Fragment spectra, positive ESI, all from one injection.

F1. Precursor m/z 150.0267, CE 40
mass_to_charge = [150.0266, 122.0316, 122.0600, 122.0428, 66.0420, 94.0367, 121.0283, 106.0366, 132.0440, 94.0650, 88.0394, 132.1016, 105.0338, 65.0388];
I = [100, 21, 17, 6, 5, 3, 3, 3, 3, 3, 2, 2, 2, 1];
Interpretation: Mass differences fit CO to 122.0316, CO2 to 106.0366. No formula scored well. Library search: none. Eluted at 11.5 min.

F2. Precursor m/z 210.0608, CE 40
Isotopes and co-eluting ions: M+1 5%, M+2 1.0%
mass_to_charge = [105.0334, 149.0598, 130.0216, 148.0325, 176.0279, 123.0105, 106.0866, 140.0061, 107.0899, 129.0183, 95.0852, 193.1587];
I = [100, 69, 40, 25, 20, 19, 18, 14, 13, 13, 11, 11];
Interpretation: Ion formula C6H12NO7+; adduct and structure open. This scan alone may not settle the call. Much of the strong signal is not assigned to this ion. Eluted at 11.5 min.

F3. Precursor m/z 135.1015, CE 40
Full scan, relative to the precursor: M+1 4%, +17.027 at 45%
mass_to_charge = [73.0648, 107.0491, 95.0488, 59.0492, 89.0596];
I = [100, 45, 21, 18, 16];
label = ["C4H9O+ (C2H6O2 lost)", "", "", "C3H7O+ (C3H8O2 lost)", "C4H9O2+ (C2H6O lost)"]
Interpretation: Ion C6H15O3+, likely [M+H]+ of C6H14O3; structure open. Likely class: Organooxygen compounds. Estimated probability 0.85. Eluted at 11.5 min.
Possible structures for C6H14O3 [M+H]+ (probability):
- 2-(2-Ethoxyethoxy)ethanol, CCOCCOCCO, p=41%
- 3-methoxypentane-1,2-diol, CCC(OC)C(O)CO (in silico), p=3%
- none of these, p=56%

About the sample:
Acquired on: Thermo Q Exactive HF-X Orbitrap
Study design: Untargeted metabolomics of mouse cortex and hippocampus compares normal daily sleep, rebound sleep after gentle sleep deprivation, and sickness sleep after LPS injection. All samples were collected at the same time of day to remove circadian effects.
Method: data-dependent MS/MS, positive mode
Run type: pooled QC
Sample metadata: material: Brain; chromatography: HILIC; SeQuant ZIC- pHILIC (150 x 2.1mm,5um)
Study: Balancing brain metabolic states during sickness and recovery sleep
